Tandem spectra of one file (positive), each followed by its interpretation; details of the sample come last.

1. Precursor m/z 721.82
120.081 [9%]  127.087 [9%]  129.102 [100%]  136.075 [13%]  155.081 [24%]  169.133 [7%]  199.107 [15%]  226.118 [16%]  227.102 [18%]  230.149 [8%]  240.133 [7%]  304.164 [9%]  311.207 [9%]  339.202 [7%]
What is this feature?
Small ions: 155.081 C7H11N2O2+, 136.075 C8H10NO+, 129.102 C6H13N2O+, 127.087 C6H11N2O+, 120.081 C8H10N+. Formula: undetermined. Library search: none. RT = 2.8 min

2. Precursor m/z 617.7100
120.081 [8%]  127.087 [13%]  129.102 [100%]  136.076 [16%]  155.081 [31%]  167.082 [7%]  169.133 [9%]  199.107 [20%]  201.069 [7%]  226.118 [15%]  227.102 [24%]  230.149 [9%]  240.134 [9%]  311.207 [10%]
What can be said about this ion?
Small ions: 169.133 C9H17N2O+, 167.082 C8H11N2O2+, 155.081 C7H11N2O2+, 136.076 C8H10NO+, 129.102 C6H13N2O+, 127.087 C6H11N2O+, 120.081 C8H10N+. Formula: undetermined. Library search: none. RT = 2.7 min

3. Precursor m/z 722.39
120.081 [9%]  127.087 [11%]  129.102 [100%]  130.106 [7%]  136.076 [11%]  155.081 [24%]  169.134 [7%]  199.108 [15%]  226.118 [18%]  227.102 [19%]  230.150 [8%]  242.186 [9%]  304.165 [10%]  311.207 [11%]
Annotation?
Small ions: 169.134 C9H17N2O+, 155.081 C7H11N2O2+, 136.076 C8H10NO+, 129.102 C6H13N2O+, 127.087 C6H11N2O+, 120.081 C8H10N+. Formula: undetermined. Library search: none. RT = 2.8 min

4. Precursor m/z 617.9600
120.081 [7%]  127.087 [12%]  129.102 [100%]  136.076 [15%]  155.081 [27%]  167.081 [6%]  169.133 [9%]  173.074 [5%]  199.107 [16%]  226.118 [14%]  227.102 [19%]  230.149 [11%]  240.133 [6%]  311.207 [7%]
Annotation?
Small ions: 155.081 C7H11N2O2+, 136.076 C8H10NO+, 129.102 C6H13N2O+, 127.087 C6H11N2O+, 120.081 C8H10N+. Formula: undetermined. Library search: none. RT = 2.7 min

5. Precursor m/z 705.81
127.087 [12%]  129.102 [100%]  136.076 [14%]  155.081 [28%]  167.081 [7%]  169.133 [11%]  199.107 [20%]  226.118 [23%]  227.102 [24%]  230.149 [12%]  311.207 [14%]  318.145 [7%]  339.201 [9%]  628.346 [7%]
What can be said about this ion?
Small ions: 167.081 C8H11N2O2+, 155.081 C7H11N2O2+, 136.076 C8H10NO+, 129.102 C6H13N2O+, 127.087 C6H11N2O+. Formula: undetermined. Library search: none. RT = 2.7 min

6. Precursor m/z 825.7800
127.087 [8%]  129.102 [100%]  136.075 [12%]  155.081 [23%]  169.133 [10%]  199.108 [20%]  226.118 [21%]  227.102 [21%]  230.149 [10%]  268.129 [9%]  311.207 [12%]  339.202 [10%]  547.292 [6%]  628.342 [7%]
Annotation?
Small ions: 169.133 C9H17N2O+, 155.081 C7H11N2O2+, 136.075 C8H10NO+, 129.102 C6H13N2O+, 127.087 C6H11N2O+. Formula: undetermined. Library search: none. RT = 2.7 min

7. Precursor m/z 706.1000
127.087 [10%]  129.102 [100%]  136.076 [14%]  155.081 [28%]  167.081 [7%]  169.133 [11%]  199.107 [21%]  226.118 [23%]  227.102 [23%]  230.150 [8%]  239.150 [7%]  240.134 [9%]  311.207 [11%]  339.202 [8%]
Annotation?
Small ions: 169.133 C9H17N2O+, 167.081 C8H11N2O2+, 155.081 C7H11N2O2+, 136.076 C8H10NO+, 129.102 C6H13N2O+, 127.087 C6H11N2O+. Formula: undetermined. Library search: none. RT = 2.7 min

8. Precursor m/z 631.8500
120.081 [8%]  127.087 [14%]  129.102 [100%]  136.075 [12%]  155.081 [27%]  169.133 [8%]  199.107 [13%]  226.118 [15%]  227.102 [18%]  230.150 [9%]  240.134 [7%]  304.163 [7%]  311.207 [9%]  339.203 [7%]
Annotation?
Small ions: 155.081 C7H11N2O2+, 136.075 C8H10NO+, 129.102 C6H13N2O+, 127.087 C6H11N2O+, 120.081 C8H10N+. Formula: undetermined. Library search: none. RT = 2.8 min

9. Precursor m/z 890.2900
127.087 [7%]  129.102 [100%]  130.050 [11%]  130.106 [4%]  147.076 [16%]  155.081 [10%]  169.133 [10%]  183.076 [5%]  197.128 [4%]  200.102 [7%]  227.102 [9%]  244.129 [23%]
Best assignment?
Small ions: 169.133 C9H17N2O+, 155.081 C7H11N2O2+, 147.076 C5H11N2O3+, 130.050 C5H8NO3+, 129.102 C6H13N2O+, 127.087 C6H11N2O+. Formula: undetermined. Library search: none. RT = 2.8 min

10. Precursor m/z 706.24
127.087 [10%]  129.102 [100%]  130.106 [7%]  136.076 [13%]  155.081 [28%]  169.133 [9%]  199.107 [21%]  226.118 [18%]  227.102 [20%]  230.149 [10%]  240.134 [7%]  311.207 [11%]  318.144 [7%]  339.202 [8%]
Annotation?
Small ions: 169.133 C9H17N2O+, 155.081 C7H11N2O2+, 136.076 C8H10NO+, 129.102 C6H13N2O+, 127.087 C6H11N2O+. Formula: undetermined. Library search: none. RT = 2.7 min

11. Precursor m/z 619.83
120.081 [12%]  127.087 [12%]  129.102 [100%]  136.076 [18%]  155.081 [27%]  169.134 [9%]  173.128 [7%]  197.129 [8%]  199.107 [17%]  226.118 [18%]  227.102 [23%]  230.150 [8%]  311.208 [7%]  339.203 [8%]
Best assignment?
Small ions: 173.128 C8H17N2O2+, 169.134 C9H17N2O+, 136.076 C8H10NO+, 129.102 C6H13N2O+, 127.087 C6H11N2O+, 120.081 C8H10N+. Formula: undetermined. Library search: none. RT = 2.8 min

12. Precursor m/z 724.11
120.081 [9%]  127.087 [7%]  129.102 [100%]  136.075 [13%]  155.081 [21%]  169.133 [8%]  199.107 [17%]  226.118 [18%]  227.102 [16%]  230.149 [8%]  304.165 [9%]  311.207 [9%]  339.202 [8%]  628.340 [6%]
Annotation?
Small ions: 155.081 C7H11N2O2+, 129.102 C6H13N2O+, 127.087 C6H11N2O+, 120.081 C8H10N+. Formula: undetermined. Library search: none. RT = 2.8 min

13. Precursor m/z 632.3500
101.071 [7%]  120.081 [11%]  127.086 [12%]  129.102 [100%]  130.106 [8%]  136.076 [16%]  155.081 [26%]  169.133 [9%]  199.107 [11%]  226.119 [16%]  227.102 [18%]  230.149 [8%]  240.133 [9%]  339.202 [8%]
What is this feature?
Small ions: 169.133 C9H17N2O+, 155.081 C7H11N2O2+, 136.076 C8H10NO+, 129.102 C6H13N2O+, 127.086 C6H11N2O+, 120.081 C8H10N+, 101.071 C4H9N2O+. Formula: undetermined. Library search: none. RT = 2.8 min

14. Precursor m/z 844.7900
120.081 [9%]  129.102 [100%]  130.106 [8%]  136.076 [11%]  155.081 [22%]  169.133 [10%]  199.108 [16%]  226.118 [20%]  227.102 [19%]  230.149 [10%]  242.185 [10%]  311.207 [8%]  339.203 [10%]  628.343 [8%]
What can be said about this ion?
Small ions: 136.076 C8H10NO+, 129.102 C6H13N2O+, 120.081 C8H10N+. Formula: undetermined. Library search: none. RT = 2.8 min

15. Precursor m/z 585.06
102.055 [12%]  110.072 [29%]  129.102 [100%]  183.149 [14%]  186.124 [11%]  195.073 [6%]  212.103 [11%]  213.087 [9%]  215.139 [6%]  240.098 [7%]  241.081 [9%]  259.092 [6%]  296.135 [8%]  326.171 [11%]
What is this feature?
Small ions: 129.102 C6H13N2O+, 102.055 C4H8NO2+. Formula: undetermined. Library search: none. RT = 2.8 min

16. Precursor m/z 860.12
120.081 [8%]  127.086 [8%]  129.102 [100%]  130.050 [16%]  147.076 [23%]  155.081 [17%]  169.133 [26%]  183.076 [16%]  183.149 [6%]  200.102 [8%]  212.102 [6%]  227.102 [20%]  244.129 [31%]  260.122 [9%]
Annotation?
Small ions: 155.081 C7H11N2O2+, 147.076 C5H11N2O3+, 130.050 C5H8NO3+, 129.102 C6H13N2O+, 127.086 C6H11N2O+, 120.081 C8H10N+. Formula: undetermined. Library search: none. RT = 2.8 min

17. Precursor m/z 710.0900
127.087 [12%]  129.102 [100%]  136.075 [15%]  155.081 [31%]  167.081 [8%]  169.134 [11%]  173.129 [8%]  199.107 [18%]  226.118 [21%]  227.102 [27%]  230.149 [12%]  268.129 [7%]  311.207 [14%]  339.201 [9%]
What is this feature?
Small ions: 169.134 C9H17N2O+, 155.081 C7H11N2O2+, 136.075 C8H10NO+, 129.102 C6H13N2O+, 127.087 C6H11N2O+. Formula: undetermined. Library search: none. RT = 2.8 min

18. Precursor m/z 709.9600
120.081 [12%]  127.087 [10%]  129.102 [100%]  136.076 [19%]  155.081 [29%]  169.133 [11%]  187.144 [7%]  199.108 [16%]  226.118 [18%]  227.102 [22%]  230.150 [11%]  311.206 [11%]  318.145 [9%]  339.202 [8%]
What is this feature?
Small ions: 155.081 C7H11N2O2+, 136.076 C8H10NO+, 129.102 C6H13N2O+, 127.087 C6H11N2O+, 120.081 C8H10N+. Formula: undetermined. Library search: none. RT = 2.8 min

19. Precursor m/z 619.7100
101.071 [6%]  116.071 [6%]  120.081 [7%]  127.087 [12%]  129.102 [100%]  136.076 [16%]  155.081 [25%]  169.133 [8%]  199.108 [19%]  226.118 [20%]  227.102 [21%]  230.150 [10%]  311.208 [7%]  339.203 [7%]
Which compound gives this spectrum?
Small ions: 155.081 C7H11N2O2+, 136.076 C8H10NO+, 129.102 C6H13N2O+, 127.087 C6H11N2O+, 120.081 C8H10N+, 116.071 C5H10NO2+, 101.071 C4H9N2O+. Formula: undetermined. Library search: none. RT = 2.7 min

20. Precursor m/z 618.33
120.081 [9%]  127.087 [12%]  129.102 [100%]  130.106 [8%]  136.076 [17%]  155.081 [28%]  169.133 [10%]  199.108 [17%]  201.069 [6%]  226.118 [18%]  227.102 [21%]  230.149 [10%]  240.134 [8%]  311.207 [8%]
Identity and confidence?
Small ions: 155.081 C7H11N2O2+, 136.076 C8H10NO+, 129.102 C6H13N2O+, 127.087 C6H11N2O+, 120.081 C8H10N+. Formula: undetermined. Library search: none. RT = 2.7 min

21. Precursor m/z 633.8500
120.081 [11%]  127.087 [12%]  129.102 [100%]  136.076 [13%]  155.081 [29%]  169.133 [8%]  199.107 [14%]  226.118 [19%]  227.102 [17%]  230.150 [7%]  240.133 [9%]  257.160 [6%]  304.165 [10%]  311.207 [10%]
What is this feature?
Small ions: 169.133 C9H17N2O+, 136.076 C8H10NO+, 129.102 C6H13N2O+, 127.087 C6H11N2O+, 120.081 C8H10N+. Formula: undetermined. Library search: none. RT = 2.8 min

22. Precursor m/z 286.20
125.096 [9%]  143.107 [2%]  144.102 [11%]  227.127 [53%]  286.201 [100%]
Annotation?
Small ions: 144.102 C7H14NO2+, 125.096 C8H13O+. Formula: undetermined. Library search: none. RT = 2.8 min

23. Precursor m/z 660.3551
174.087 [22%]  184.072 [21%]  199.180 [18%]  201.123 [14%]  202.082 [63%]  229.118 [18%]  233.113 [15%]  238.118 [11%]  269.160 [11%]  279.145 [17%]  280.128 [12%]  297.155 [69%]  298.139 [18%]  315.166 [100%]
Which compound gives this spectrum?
Small ions: 174.087 C6H12N3O3+. Formula: undetermined. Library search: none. RT = 2.6 min

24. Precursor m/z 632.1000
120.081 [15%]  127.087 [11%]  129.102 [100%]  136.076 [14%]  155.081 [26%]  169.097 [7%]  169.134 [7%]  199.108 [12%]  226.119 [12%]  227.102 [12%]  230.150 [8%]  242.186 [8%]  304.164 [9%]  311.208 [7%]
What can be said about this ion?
Small ions: 169.134 C9H17N2O+, 169.097 C8H13N2O2+, 155.081 C7H11N2O2+, 136.076 C8H10NO+, 129.102 C6H13N2O+, 127.087 C6H11N2O+, 120.081 C8H10N+. Formula: undetermined. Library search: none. RT = 2.8 min

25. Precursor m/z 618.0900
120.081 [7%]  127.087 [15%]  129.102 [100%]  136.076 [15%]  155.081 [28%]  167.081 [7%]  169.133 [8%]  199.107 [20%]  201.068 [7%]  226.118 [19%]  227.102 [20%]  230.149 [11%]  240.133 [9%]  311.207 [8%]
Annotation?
Small ions: 155.081 C7H11N2O2+, 136.076 C8H10NO+, 129.102 C6H13N2O+, 127.087 C6H11N2O+, 120.081 C8H10N+. Formula: undetermined. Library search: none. RT = 2.7 min

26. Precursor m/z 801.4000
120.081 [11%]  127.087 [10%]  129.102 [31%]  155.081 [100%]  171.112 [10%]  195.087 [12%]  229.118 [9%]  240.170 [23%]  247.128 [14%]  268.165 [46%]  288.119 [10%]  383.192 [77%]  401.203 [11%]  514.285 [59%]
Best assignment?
Small ions: 155.081 C7H11N2O2+, 129.102 C6H13N2O+, 127.087 C6H11N2O+, 120.081 C8H10N+. Formula: undetermined. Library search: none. RT = 2.7 min

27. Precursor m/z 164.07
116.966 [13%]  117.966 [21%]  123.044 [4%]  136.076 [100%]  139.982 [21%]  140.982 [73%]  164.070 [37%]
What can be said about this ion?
Small ions: 136.076 C8H10NO+. Formula: undetermined. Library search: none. RT = 2.7 min

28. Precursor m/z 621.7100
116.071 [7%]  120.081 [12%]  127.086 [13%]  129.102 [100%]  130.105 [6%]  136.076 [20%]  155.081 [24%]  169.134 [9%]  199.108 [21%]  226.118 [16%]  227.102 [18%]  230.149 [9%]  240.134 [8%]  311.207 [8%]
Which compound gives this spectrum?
Small ions: 169.134 C9H17N2O+, 136.076 C8H10NO+, 129.102 C6H13N2O+, 127.086 C6H11N2O+, 120.081 C8H10N+, 116.071 C5H10NO2+. Formula: undetermined. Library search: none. RT = 2.8 min

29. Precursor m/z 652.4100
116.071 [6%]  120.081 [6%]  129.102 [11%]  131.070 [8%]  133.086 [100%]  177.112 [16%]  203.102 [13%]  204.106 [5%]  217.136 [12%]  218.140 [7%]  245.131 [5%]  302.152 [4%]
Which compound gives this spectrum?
Small ions: 133.086 C6H13O3+, 131.070 C6H11O3+, 129.102 C6H13N2O+, 120.081 C8H10N+, 116.071 C5H10NO2+. Formula: undetermined. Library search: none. RT = 2.8 min

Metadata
The study covers: Homo sapiens, Felis catus
MS platform: qExactive
Preparation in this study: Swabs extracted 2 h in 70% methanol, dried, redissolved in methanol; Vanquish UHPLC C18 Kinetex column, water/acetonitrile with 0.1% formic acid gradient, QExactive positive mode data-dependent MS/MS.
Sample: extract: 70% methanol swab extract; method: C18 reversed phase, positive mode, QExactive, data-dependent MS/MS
Dataset: Fermentation Festival Samples GNPS
Tags: Fermentation
